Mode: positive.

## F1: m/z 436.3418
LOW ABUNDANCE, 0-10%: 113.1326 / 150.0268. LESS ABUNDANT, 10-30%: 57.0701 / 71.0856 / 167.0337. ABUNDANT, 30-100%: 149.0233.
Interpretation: Likely formula C26H42O4 ([M+NH4]+, ion C26H46NO4+). Likely class: Benzene and substituted derivatives. RT = 95 s.
Peak assignments: 57.0701 C4H9+; 71.0856 C5H11+; 149.0233 C8H5O3+; 167.0337 C8H7O4+
Structure candidates for C26H42O4 [M+NH4]+, most likely first: Dinonyl phthalate, CCCCCCCCCOC(=O)c1ccccc1C(=O)OCCCCCCCCC 0.11; Octyl decyl phthalate, CCCCCCCCCCOC(=O)c1ccccc1C(=O)OCCCCCCCC 0.05; 1-O-heptyl 2-O-undecyl benzene-1,2-dicarboxylate, CCCCCCCCCCCOC(=O)c1ccccc1C(=O)OCCCCCCC 0.04; bis(2-ethylheptyl) benzene-1,2-dicarboxylate, CCCCCC(CC)COC(=O)c1ccccc1C(=O)OCC(CC)CCCCC 0.03; other 0.77

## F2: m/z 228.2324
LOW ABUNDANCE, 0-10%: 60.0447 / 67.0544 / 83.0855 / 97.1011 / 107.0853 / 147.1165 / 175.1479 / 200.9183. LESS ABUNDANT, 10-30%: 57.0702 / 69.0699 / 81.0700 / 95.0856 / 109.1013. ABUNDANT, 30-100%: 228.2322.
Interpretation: Tentative composition C14H30NO+. RT = 95 s.
Peak assignments: 57.0702 C4H9+; 60.0447 C2H6NO+; 67.0544 C5H7+; 69.0699 C5H9+; 81.0700 C6H9+; 83.0855 C6H11+; 95.0856 C7H11+; 97.1011 C7H13+; 107.0853 C8H11+; 109.1013 C8H13+; 228.2322 precursor
Structure candidates for C14H29NO [M+H]+, most likely first: Tetradecanamide, CCCCCCCCCCCCCC(N)=O 0.07; other 0.93

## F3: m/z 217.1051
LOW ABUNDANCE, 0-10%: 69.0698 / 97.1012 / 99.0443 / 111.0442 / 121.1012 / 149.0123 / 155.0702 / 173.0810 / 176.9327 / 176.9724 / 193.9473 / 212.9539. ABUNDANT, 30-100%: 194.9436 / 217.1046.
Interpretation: Small ions: 173.0810 C8H13O4+, 155.0702 C8H11O3+, 97.1012 C7H13+, 69.0698 C5H9+. RT = 97 s

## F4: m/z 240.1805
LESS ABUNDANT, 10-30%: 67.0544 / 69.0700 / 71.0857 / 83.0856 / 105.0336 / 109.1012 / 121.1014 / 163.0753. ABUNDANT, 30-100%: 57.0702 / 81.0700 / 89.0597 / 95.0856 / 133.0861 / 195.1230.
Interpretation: Likely formula C10H22O5 ([M+NH4]+, ion C10H26NO5+). This scan alone may not settle the call. RT = 98 s.
Peak assignments: 57.0702 C4H9+; 67.0544 C5H7+; 69.0700 C5H9+; 71.0857 C5H11+; 81.0700 C6H9+; 83.0856 C6H11+; 89.0597 C4H9O2+; 95.0856 C7H11+; 109.1012 C8H13+; 121.1014 C9H13+; 195.1230 C8H19O5+
Structure candidates for C10H22O5 [M+NH4]+, most likely first: 3,6,9,12-Tetraoxatetradecan-1-ol, CCOCCOCCOCCOCCO 0.14; other 0.86

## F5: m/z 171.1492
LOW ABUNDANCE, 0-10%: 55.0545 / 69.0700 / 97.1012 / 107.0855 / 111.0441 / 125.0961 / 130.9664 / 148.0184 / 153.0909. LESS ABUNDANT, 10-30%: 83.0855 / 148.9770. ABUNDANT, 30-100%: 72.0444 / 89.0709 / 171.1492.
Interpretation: Likely formula C9H18N2O ([M+H]+, ion C9H19N2O+). This scan alone may not settle the call. RT = 99 s.
Peak assignments: 55.0545 C4H7+; 69.0700 C5H9+; 72.0444 C3H6NO+; 83.0855 C6H11+; 89.0709 C3H9N2O+; 97.1012 C7H13+; 107.0855 C8H11+; 125.0961 C8H13O+; 171.1492 precursor

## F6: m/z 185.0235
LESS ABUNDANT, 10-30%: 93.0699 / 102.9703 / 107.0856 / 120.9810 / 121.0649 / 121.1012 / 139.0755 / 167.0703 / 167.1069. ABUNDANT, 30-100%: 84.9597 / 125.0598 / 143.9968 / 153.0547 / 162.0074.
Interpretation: Reads as calcium adduct ion (CaC5H9N2O3+). This scan alone may not settle the call. RT = 102 s

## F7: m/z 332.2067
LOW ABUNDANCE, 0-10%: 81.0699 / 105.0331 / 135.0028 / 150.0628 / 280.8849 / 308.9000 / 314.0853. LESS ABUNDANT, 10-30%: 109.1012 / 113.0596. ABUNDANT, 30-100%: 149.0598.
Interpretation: Tentative composition C16H30NO6+. This scan alone may not settle the call. RT = 103 s.
Peak assignments: 105.0331 C7H5O+; 109.1012 C8H13+; 113.0596 C6H9O2+; 149.0598 C9H9O2+

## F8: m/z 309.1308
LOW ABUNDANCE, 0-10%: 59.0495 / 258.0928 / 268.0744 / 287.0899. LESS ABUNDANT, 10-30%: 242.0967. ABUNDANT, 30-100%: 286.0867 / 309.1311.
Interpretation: Tentative composition C14H22NaO6+. This ion alone may not settle the call. RT = 103 s

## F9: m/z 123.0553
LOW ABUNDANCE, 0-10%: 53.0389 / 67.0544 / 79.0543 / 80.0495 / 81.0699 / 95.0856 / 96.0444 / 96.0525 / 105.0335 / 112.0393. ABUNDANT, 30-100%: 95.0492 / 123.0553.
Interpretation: Ion formula C6H7N2O+; adduct and structure open. RT = 103 s

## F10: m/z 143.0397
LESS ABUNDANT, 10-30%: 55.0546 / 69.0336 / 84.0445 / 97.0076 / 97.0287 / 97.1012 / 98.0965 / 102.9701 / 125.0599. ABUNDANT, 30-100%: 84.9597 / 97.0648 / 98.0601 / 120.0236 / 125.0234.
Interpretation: Small ions: 98.0601 C5H8NO+, 97.0648 C6H9O+, 84.0445 C4H6NO+, 69.0336 C4H5O+. RT = 104 s

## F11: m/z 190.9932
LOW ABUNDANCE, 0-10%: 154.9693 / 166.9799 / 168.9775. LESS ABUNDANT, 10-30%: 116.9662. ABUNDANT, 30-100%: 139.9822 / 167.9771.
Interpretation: Reads as inorganic or metal-containing ion. RT = 104 s

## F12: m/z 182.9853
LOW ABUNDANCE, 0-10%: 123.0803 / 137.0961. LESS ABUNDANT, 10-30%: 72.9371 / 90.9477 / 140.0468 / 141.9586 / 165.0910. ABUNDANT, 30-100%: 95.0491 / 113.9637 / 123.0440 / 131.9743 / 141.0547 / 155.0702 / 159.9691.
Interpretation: Reads as iron adduct ion (FeC5H7N2O2+). RT = 105 s

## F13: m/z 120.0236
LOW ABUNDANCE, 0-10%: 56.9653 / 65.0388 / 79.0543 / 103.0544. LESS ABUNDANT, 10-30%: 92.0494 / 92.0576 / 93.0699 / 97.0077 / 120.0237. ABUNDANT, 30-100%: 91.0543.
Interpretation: Unassigned. RT = 105 s

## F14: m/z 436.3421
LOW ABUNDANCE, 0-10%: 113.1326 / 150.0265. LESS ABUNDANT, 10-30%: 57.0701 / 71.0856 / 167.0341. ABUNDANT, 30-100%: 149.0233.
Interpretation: Likely formula C26H42O4 ([M+NH4]+, ion C26H46NO4+). RT = 105 s.
Peak assignments: 57.0701 C4H9+; 71.0856 C5H11+; 113.1326 C8H17+; 149.0233 C8H5O3+; 167.0341 C8H7O4+
Structure candidates for C26H42O4 [M+NH4]+, most likely first: Dinonyl phthalate, CCCCCCCCCOC(=O)c1ccccc1C(=O)OCCCCCCCCC 0.11; Octyl decyl phthalate, CCCCCCCCCCOC(=O)c1ccccc1C(=O)OCCCCCCCC 0.05; 1-O-heptyl 2-O-undecyl benzene-1,2-dicarboxylate, CCCCCCCCCCCOC(=O)c1ccccc1C(=O)OCCCCCCC 0.04; bis(2-ethylheptyl) benzene-1,2-dicarboxylate, CCCCCC(CC)COC(=O)c1ccccc1C(=O)OCC(CC)CCCCC 0.03; other 0.77

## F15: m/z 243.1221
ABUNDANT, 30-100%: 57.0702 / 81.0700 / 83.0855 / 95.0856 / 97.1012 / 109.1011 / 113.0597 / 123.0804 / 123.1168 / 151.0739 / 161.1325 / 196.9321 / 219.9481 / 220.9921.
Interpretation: Likely formula C12H18O5 ([M+H]+, ion C12H19O5+). RT = 106 s.
Peak assignments: 57.0702 C4H9+; 81.0700 C6H9+; 83.0855 C6H11+; 95.0856 C7H11+; 97.1012 C7H13+; 109.1011 C8H13+; 113.0597 C6H9O2+; 123.0804 C8H11O+; 123.1168 C9H15+

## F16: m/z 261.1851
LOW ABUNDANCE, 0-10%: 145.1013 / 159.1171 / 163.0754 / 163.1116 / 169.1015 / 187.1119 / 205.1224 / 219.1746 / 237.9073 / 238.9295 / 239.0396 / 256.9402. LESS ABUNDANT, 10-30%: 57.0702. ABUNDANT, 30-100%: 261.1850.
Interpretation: Likely formula C17H24O2 ([M+H]+, ion C17H25O2+). RT = 107 s.
Peak assignments: 57.0702 C4H9+; 145.1013 C11H13+; 159.1171 C12H15+; 163.0754 C10H11O2+; 163.1116 C11H15O+; 187.1119 C13H15O+; 205.1224 C13H17O2+; 219.1746 C15H23O+; 261.1850 precursor

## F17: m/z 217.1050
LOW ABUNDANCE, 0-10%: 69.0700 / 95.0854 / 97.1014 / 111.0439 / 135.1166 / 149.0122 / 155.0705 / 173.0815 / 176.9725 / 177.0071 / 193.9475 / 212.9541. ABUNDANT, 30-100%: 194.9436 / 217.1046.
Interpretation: Tentative composition C9H14N4NaO+. The call may need more than this one scan. RT = 108 s

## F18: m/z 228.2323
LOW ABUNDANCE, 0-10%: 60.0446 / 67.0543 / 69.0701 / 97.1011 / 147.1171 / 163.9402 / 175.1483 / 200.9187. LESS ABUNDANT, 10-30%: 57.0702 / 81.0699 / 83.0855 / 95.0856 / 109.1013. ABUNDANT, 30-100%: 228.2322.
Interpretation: Tentative composition C14H30NO+. RT = 108 s.
Peak assignments: 57.0702 C4H9+; 60.0446 C2H6NO+; 67.0543 C5H7+; 69.0701 C5H9+; 81.0699 C6H9+; 83.0855 C6H11+; 95.0856 C7H11+; 97.1011 C7H13+; 109.1013 C8H13+; 228.2322 precursor
Structure candidates for C14H29NO [M+H]+, most likely first: Tetradecanamide, CCCCCCCCCCCCCC(N)=O 0.10; other 0.90

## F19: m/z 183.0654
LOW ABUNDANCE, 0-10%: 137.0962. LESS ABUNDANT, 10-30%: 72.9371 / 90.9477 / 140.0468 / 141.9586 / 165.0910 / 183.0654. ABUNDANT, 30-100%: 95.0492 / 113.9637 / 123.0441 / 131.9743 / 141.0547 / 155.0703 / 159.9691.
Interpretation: Likely formula C9H10O4 ([M+H]+, ion C9H11O4+). RT = 109 s

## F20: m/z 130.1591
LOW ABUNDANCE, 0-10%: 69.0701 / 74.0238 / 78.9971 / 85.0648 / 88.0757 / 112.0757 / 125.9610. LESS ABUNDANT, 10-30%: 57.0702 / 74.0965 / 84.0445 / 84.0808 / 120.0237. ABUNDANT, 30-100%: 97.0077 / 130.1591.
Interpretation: Tentative composition C8H20N+. Some main peaks are unassigned, so the spectrum may be mixed. RT = 110 s

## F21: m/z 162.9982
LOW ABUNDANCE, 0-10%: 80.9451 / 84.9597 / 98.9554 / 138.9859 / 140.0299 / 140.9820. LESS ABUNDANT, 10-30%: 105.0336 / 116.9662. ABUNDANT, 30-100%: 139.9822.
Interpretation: Reads as inorganic or metal-containing ion. RT = 111 s

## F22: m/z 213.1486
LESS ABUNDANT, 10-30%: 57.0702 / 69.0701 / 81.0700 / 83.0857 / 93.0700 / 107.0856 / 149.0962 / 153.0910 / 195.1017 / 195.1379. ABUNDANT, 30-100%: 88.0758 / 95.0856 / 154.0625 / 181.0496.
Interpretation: Likely formula C12H20O3 ([M+H]+, ion C12H21O3+). RT = 111 s.
Peak assignments: 57.0702 C4H9+; 69.0701 C5H9+; 81.0700 C6H9+; 83.0857 C6H11+; 93.0700 C7H9+; 95.0856 C7H11+; 107.0856 C8H11+; 149.0962 C10H13O+; 153.0910 C9H13O2+; 195.1379 C12H19O2+

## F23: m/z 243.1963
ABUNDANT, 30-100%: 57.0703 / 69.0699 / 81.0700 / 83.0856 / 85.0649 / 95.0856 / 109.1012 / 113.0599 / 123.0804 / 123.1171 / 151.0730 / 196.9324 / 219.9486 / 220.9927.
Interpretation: Likely formula C14H26O3 ([M+H]+, ion C14H27O3+). RT = 112 s.
Peak assignments: 57.0703 C4H9+; 69.0699 C5H9+; 81.0700 C6H9+; 83.0856 C6H11+; 85.0649 C5H9O+; 95.0856 C7H11+; 109.1012 C8H13+; 113.0599 C6H9O2+; 123.0804 C8H11O+; 123.1171 C9H15+

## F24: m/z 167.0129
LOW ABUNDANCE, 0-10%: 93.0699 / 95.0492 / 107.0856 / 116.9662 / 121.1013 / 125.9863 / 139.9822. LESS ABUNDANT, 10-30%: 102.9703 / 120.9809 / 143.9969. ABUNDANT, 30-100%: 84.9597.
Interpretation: Reads as inorganic or metal-containing ion. RT = 112 s

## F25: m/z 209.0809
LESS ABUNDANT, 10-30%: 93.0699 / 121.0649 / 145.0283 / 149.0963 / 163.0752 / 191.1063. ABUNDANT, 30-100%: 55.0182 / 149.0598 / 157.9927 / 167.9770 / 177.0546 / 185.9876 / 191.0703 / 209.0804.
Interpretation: Ion formula C11H13O4+; adduct and structure open. RT = 113 s.
Peak assignments: 55.0182 C3H3O+; 93.0699 C7H9+; 121.0649 C8H9O+; 145.0283 C9H5O2+; 149.0598 C9H9O2+; 163.0752 C10H11O2+; 177.0546 C10H9O3+; 191.0703 C11H11O3+; 209.0804 precursor

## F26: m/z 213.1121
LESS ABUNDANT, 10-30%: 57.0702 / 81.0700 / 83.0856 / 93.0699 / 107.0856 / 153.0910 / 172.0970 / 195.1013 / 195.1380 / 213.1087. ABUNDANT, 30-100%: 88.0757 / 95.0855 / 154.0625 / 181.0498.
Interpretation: Likely formula C11H16O4 ([M+H]+, ion C11H17O4+). RT = 114 s.
Peak assignments: 57.0702 C4H9+; 81.0700 C6H9+; 83.0856 C6H11+; 93.0699 C7H9+; 95.0855 C7H11+; 107.0856 C8H11+; 153.0910 C9H13O2+; 154.0625 C8H10O3+•; 195.1013 C11H15O3+

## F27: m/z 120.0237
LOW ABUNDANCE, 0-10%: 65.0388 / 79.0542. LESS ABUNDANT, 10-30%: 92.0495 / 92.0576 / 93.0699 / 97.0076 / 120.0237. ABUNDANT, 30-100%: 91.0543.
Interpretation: Unknown. RT = 115 s

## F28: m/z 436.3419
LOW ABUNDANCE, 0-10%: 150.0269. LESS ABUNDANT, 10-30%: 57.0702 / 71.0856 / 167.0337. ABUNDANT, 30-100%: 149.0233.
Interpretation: Likely formula C26H42O4 ([M+NH4]+, ion C26H46NO4+). RT = 115 s.
Peak assignments: 57.0702 C4H9+; 71.0856 C5H11+; 149.0233 C8H5O3+; 167.0337 C8H7O4+
Structure candidates for C26H42O4 [M+NH4]+, most likely first: Dinonyl phthalate, CCCCCCCCCOC(=O)c1ccccc1C(=O)OCCCCCCCCC 0.11; Octyl decyl phthalate, CCCCCCCCCCOC(=O)c1ccccc1C(=O)OCCCCCCCC 0.05; 1-O-heptyl 2-O-undecyl benzene-1,2-dicarboxylate, CCCCCCCCCCCOC(=O)c1ccccc1C(=O)OCCCCCCC 0.04; bis(2-ethylheptyl) benzene-1,2-dicarboxylate, CCCCCC(CC)COC(=O)c1ccccc1C(=O)OCC(CC)CCCCC 0.03; other 0.77

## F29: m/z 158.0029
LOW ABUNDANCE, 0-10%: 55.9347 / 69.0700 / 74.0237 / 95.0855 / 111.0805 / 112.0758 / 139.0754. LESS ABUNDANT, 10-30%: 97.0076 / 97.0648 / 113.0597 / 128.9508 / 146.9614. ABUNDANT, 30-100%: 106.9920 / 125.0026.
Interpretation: Unknown. RT = 116 s

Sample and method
Acquired on: Q Exactive
Sample: material: altertoxin II; extract: ethyl acetate; method: C18 reverse phase, positive ESI, Q Exactive; run type: standard
Dataset: Chemical and Genetic Fungal Diversity
Tags: LCMS, ALTERNARIA
Accession: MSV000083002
